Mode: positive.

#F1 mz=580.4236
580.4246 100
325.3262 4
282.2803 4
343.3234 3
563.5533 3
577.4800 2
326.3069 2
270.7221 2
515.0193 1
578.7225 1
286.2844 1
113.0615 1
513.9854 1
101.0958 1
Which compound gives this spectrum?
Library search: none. No formula scored well. By mass alone: 101.0958 C6H13O+. RT = 10.1 min

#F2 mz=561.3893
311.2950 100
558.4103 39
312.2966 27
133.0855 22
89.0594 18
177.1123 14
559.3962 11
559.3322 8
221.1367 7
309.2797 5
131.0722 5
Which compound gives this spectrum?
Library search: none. No formula scored well. By mass alone: 133.0855 C6H13O3+, 89.0594 C4H9O2+. Commonly read as 133.0855 (polyethylene glycol unit), 89.0594 (polyethylene glycol unit), though other structures fit. RT = 7.7 min

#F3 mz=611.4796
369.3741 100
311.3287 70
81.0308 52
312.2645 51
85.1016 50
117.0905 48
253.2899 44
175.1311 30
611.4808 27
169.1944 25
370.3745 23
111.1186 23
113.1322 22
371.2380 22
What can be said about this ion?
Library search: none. No formula scored well. By mass alone: 117.0905 C6H13O2+, 113.1322 C8H17+. RT = 9.6 min

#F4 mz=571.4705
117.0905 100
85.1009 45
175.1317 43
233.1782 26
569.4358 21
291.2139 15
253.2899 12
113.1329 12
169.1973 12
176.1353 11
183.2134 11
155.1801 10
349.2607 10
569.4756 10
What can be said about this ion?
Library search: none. No formula scored well. By mass alone: 117.0905 C6H13O2+, 85.1009 C6H13+. RT = 8.7 min

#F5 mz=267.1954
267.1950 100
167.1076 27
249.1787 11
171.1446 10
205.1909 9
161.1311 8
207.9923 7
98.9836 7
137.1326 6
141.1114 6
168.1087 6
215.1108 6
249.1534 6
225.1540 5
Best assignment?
Ion formula probably C16H27O3+. Another ion of the same compound would help confirm this. RT = 5.8 min

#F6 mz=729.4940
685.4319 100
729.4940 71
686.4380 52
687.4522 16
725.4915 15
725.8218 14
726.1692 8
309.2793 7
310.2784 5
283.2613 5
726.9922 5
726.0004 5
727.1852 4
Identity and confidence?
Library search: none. Ranked ion formulas (unconfirmed): C43H69O9+ (score 0.15, explains 36%). RT = 10.1 min

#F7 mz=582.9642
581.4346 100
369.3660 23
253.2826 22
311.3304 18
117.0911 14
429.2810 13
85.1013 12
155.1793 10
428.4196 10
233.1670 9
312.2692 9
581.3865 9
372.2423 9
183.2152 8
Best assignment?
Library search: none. No formula scored well. By mass alone: 155.1793 C11H23+, 117.0911 C6H13O2+, 85.1013 C6H13+. RT = 8.5 min
